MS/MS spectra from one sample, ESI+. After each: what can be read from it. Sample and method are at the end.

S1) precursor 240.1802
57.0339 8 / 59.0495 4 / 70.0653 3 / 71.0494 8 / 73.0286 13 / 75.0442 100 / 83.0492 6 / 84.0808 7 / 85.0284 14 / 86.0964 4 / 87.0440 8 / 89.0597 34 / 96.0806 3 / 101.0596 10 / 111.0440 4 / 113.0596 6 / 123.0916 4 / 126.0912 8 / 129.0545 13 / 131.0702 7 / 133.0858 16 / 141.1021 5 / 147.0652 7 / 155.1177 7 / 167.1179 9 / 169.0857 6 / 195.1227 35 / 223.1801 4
Likely formula C10H22O5 ([M+NH4]+, ion C10H26NO5+). Likely class: Organooxygen compounds. This scan alone may not settle the call. Estimated probability 0.87. Eluted at 0.4 min.
Ranked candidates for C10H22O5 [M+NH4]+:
  3,6,9,12-Tetraoxatetradecan-1-ol, CCOCCOCCOCCOCCO 0.39
  not listed 0.61
Fragment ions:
  195.1227: C8H19O5+ (loss of C2H7N)
  131.0702: C6H11O3+
  129.0545: C6H9O3+
  113.0596: C6H9O2+
  101.0596: C5H9O2+
  89.0597: C4H9O2+
  87.0440: C4H7O2+
  85.0284: C4H5O2+
  83.0492: C5H7O+
  75.0442: C3H7O2+
  73.0286: C3H5O2+
  71.0494: C4H7O+
  57.0339: C3H5O+

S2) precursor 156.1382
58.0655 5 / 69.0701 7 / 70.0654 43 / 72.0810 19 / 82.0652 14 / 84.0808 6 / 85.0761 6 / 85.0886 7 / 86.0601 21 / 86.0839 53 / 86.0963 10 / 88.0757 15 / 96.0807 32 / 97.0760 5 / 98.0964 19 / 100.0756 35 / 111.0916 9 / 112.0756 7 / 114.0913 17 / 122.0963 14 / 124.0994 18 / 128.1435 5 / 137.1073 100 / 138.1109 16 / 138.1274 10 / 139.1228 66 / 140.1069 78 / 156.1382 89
Likely formula C9H17NO ([M+H]+, ion C9H18NO+). Estimated probability 0.75. Eluted at 0.5 min.
Fragment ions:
  156.1382: C9H18NO+ precursor
  140.1069: C8H14NO+ (loss of CH4)
  138.1274: C9H16N+ (loss of H2O)
  128.1435: C8H18N+ (loss of CO)
  122.0963: C8H12N+ (loss of CH6O)
  114.0913: C6H12NO+ (loss of C3H6)
  112.0756: C6H10NO+ (loss of C3H8)
  100.0756: C5H10NO+ (loss of C4H8)
  98.0964: C6H12N+ (loss of C3H6O)
  96.0807: C6H10N+ (loss of C3H8O)
  88.0757: C4H10NO+ (loss of C5H8)
  86.0963: C5H12N+ (loss of C4H6O)
  86.0601: C4H8NO+ (loss of C5H10)
  84.0808: C5H10N+ (loss of C4H8O)
  82.0652: C5H8N+ (loss of C4H10O)
  72.0810: C4H10N+ (loss of C5H8O)
  70.0654: C4H8N+ (loss of C5H10O)
  69.0701: C5H9+ (loss of C4H9NO)
  58.0655: C3H8N+ (loss of C6H10O)

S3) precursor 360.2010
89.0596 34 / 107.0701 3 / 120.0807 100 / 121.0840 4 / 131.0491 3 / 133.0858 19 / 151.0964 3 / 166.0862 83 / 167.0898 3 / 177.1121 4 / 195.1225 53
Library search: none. Candidate ion formulas, none certain: C17H30NO7+ 0.68. Assuming C17H30NO7+: fragment formulas: 195.1225 C8H19O5+, 166.0862 C9H12NO2+, 89.0596 C4H9O2+. Eluted at 0.5 min.

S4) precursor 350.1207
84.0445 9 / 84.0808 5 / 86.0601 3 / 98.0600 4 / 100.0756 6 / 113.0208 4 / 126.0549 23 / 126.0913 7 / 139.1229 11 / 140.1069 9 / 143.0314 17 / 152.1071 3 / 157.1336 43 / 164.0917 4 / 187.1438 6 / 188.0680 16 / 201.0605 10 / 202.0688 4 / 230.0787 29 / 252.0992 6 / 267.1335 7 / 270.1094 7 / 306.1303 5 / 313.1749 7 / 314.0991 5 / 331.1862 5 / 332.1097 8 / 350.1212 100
Ion formula probably C15H21NNaO7+. This scan alone may not settle the call. Estimated probability 0.72. Eluted at 0.5 min.
Fragment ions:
  350.1212: C15H21NNaO7+ precursor
  332.1097: C15H19NNaO6+ (loss of H2O)
  306.1303: C14H21NNaO5+ (loss of CO2)
  270.1094: C14H17NNaO3+ (loss of CH4O4)
  230.0787: C11H13NNaO3+
  202.0688: C6H13NNaO5+
  188.0680: C9H11NNaO2+
  164.0917: C6H14NO4+
  152.1071: C9H14NO+
  143.0314: C4H8NaO4+
  140.1069: C8H14NO+
  126.0913: C7H12NO+
  126.0549: C6H8NO2+
  113.0208: C3H6NaO3+
  100.0756: C5H10NO+
  98.0600: C5H8NO+
  86.0601: C4H8NO+
  84.0808: C5H10N+
  84.0445: C4H6NO+

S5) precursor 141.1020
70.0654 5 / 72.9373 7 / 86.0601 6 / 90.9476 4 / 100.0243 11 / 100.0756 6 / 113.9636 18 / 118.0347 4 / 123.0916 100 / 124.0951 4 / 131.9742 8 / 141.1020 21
Likely formula C7H12N2O ([M+H]+, ion C7H13N2O+). Estimated probability 0.88. Eluted at 0.5 min.
Fragment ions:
  141.1020: C7H13N2O+ precursor
  123.0916: C7H11N2+ (loss of H2O)
  100.0756: C5H10NO+ (loss of C2H3N)
  86.0601: C4H8NO+ (loss of C3H5N)
  70.0654: C4H8N+ (loss of C3H5NO)

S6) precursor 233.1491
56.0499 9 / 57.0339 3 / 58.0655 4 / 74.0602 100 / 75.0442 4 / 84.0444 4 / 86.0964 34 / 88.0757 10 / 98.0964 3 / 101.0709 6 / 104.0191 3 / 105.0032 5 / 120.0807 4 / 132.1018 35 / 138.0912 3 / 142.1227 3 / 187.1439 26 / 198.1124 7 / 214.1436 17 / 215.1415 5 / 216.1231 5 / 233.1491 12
Likely formula C10H20N2O4 ([M+H]+, ion C10H21N2O4+). Likely class: Carboxylic acids and derivatives. Estimated probability 0.95. Eluted at 0.5 min.
Ranked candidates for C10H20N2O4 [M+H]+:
  Threonylleucine, CC(C)CC(NC(=O)C(N)C(C)O)C(=O)O 0.30
  Thr-Ile, CCC(C)C(NC(=O)C(N)C(C)O)C(=O)O 0.10
  not listed 0.60
Fragment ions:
  233.1491: C10H21N2O4+ precursor
  216.1231: C10H18NO4+ (loss of NH3)
  198.1124: C10H16NO3+ (loss of H2O + NH3)
  187.1439: C9H19N2O2+ (loss of CH2O2)
  132.1018: C6H14NO2+
  120.0807: C8H10N+
  101.0709: C4H9N2O+
  88.0757: C4H10NO+
  86.0964: C5H12N+
  84.0444: C4H6NO+
  74.0602: C3H8NO+
  56.0499: C3H6N+

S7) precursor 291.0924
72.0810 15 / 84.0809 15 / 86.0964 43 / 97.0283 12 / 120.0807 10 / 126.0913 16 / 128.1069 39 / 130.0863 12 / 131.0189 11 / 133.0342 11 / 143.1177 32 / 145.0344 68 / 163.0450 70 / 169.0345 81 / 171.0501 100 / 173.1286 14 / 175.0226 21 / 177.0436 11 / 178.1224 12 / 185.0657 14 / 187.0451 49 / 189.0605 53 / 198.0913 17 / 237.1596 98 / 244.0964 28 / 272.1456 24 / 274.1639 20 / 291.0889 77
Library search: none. No confident formula. Losses from the precursor: C6H10O4 to 145.0344. Small ions: 120.0807 C8H10N+, 86.0964 C5H12N+, 84.0809 C5H10N+, 72.0810 C4H10N+. Eluted at 0.5 min.

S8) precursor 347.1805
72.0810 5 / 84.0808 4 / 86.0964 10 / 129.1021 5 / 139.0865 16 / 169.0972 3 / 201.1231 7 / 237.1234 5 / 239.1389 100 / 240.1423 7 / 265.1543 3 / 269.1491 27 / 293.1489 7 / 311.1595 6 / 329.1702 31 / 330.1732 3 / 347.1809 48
Likely formula C15H26N2O7 ([M+H]+, ion C15H27N2O7+). This scan alone may not settle the call. Estimated probability 0.71. Eluted at 0.5 min.
Fragment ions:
  347.1809: C15H27N2O7+ precursor
  329.1702: C15H25N2O6+ (loss of H2O)
  311.1595: C15H23N2O5+ (loss of 2 H2O)
  293.1489: C15H21N2O4+ (loss of 3 H2O)
  269.1491: C13H21N2O4+ (loss of C2H6O3)
  239.1389: C12H19N2O3+
  237.1234: C12H17N2O3+
  201.1231: C9H17N2O3+
  139.0865: C7H11N2O+
  129.1021: C6H13N2O+
  86.0964: C5H12N+
  72.0810: C4H10N+

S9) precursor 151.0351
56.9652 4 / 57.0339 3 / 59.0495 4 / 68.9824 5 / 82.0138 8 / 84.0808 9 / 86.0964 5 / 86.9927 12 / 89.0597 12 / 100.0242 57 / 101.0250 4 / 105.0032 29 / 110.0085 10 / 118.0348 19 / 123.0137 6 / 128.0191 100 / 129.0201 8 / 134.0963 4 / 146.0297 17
Likely magnesium adduct ion: MgC5H7N2O2+. Estimated probability 0.79. Eluted at 0.5 min.

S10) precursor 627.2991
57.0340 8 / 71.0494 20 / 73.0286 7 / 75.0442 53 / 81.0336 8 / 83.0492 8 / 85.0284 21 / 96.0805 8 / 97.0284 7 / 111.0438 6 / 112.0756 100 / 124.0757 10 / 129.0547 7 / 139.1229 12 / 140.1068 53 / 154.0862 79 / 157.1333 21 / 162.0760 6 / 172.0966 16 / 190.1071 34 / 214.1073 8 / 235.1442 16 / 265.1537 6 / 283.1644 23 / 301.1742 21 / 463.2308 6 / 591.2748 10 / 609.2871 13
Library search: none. Candidate ion formulas, none certain: C27H43N6O11+ 0.08. Losses from the precursor: H2O to 609.2871. Small ions: 157.1333 C8H17N2O+, 154.0862 C8H12NO2+, 140.1068 C8H14NO+, 139.1229 C8H15N2+, 129.0547 C6H9O3+, 124.0757 C7H10NO+, 112.0756 C6H10NO+, 111.0438 C6H7O2+, 97.0284 C5H5O2+, 96.0805 C6H10N+, 85.0284 C4H5O2+, 83.0492 C5H7O+, 81.0336 C5H5O+, 75.0442 C3H7O2+, 73.0286 C3H5O2+, 71.0494 C4H7O+, 57.0340 C3H5O+. Eluted at 0.5 min.

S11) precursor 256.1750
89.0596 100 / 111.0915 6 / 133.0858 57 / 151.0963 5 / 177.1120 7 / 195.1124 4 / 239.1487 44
Likely pentaethylene glycol, OCCOCCOCCOCCOCCO or a close isomer (C10H22O6, [M+NH4]+). Likely class: Organooxygen compounds. Estimated probability 0.75. Eluted at 0.5 min.
Ranked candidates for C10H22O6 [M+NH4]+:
  pentaethylene glycol, OCCOCCOCCOCCOCCO 0.45
  not listed 0.55
Fragment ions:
  239.1487: C10H23O6+ (loss of NH3)
  177.1120: C8H17O4+ (loss of C2H9NO2)
  151.0963: C6H15O4+
  89.0596: C4H9O2+

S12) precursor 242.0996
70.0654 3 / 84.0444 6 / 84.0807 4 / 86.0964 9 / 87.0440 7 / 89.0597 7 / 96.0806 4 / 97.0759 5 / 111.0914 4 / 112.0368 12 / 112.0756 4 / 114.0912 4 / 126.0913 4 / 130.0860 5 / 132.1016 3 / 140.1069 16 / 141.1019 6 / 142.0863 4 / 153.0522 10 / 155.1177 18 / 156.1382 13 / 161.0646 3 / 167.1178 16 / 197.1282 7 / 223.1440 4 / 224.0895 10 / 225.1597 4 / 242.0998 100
Composition C9H17NNaO5+; not identified further. Estimated probability 1.00. Eluted at 0.5 min.
Fragment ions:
  242.0998: C9H17NNaO5+ precursor
  224.0895: C9H15NNaO4+ (loss of H2O)
  153.0522: C6H10NaO3+ (loss of C3H7NO2)
  142.0863: C7H12NO2+
  140.1069: C8H14NO+
  132.1016: C6H14NO2+
  130.0860: C6H12NO2+
  126.0913: C7H12NO+
  114.0912: C6H12NO+
  112.0756: C6H10NO+
  112.0368: C3H7NNaO2+
  96.0806: C6H10N+
  89.0597: C4H9O2+
  87.0440: C4H7O2+
  86.0964: C5H12N+
  84.0807: C5H10N+
  84.0444: C4H6NO+
  70.0654: C4H8N+

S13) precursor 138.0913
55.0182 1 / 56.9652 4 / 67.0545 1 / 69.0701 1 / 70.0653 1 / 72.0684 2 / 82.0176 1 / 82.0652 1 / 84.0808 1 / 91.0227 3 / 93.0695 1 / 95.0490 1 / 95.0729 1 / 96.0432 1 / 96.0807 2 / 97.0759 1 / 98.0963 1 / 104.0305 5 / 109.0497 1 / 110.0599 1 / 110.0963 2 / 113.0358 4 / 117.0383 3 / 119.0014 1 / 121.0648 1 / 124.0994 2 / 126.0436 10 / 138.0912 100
Composition C8H12NO+; not identified further. This scan alone may not settle the call. Eluted at 0.5 min.

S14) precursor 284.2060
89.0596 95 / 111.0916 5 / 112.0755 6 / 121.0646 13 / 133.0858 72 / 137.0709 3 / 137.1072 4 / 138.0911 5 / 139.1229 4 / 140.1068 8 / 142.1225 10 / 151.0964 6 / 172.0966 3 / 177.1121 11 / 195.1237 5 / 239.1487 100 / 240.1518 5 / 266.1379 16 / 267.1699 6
Tentatively 3,6,9,12,15-Pentaoxaheptadecan-1-ol, CCOCCOCCOCCOCCOCCO (C12H26O6, [M+NH4]+). Likely class: Organooxygen compounds. Estimated probability 0.52. Eluted at 0.5 min.
Ranked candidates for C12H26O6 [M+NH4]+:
  3,6,9,12,15-Pentaoxaheptadecan-1-ol, CCOCCOCCOCCOCCOCCO 0.52
  not listed 0.48
Fragment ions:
  239.1487: C10H23O6+ (loss of C2H7N)
  151.0964: C6H15O4+
  121.0646: C8H9O+
  89.0596: C4H9O2+

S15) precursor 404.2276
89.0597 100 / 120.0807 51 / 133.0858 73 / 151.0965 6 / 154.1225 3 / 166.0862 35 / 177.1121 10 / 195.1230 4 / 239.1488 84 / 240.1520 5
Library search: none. Candidate ion formulas, none certain: C19H34NO8+ 0.78. If right, neutral C19H30O8, [M+NH4]+. Assuming C19H34NO8+: peaks explained: 239.1488 C10H23O6+, 195.1230 C8H19O5+, 177.1121 C8H17O4+, 166.0862 C9H12NO2+, 151.0965 C6H15O4+, 89.0597 C4H9O2+. Eluted at 0.5 min.

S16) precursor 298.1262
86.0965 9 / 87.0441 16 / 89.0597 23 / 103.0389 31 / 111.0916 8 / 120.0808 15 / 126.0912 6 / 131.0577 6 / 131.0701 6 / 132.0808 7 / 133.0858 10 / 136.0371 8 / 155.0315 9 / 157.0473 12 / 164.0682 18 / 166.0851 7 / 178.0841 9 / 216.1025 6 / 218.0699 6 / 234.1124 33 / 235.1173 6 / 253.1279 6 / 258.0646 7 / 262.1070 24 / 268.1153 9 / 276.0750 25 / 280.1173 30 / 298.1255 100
Ion formula probably C12H21NNaO6+. Another ion of the same compound would help confirm this. Estimated probability 0.55. Eluted at 0.5 min.
Fragment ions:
  298.1255: C12H21NNaO6+ precursor
  268.1153: C11H19NNaO5+ (loss of CH2O)
  178.0841: C8H13NNaO2+
  164.0682: C7H11NNaO2+
  157.0473: C5H10NaO4+
  155.0315: C5H8NaO4+
  136.0371: C5H7NNaO2+
  132.0808: C9H10N+
  131.0701: C6H11O3+
  126.0912: C7H12NO+
  120.0808: C8H10N+
  103.0389: C4H7O3+
  89.0597: C4H9O2+
  87.0441: C4H7O2+
  86.0965: C5H12N+

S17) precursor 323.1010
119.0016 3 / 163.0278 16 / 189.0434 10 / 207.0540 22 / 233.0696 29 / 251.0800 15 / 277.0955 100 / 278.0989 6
Reads as metal adduct ion. Estimated probability 0.51. Eluted at 0.6 min.

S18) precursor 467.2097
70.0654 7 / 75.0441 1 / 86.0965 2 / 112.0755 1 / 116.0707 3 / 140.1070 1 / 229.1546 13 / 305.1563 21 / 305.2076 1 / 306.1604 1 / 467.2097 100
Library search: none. No confident formula. Losses from the precursor: C6H10O5 to 305.1563. Small ions: 116.0707 C5H10NO2+, 86.0965 C5H12N+, 75.0441 C3H7O2+, 70.0654 C4H8N+. Eluted at 0.6 min.

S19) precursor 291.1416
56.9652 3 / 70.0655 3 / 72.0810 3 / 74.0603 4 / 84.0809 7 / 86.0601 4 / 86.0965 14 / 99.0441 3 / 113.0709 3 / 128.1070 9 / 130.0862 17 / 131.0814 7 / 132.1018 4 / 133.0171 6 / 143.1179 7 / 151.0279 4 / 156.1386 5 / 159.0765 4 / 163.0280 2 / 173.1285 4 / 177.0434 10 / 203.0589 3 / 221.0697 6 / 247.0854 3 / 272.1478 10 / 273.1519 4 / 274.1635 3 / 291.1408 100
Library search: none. No confident formula. Small ions: 173.1285 C8H17N2O2+, 159.0765 C6H11N2O3+, 156.1386 C9H18NO+, 143.1179 C7H15N2O+, 132.1018 C6H14NO2+, 131.0814 C5H11N2O2+, 130.0862 C6H12NO2+, 128.1070 C7H14NO+, 113.0709 C5H9N2O+, 99.0441 C5H7O2+, 86.0965 C5H12N+, 86.0601 C4H8NO+, 84.0809 C5H10N+, 74.0603 C3H8NO+, 72.0810 C4H10N+, 70.0655 C4H8N+. Eluted at 0.6 min.

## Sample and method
Source: Homo sapiens
MS platform: Q Exactive
Study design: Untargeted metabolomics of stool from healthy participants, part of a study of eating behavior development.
Material: stool
Method: C18 RP-UHPLC, Q Exactive, positive mode
Clinical group: healthy
Extract: ethanol-water (9:1)
Project: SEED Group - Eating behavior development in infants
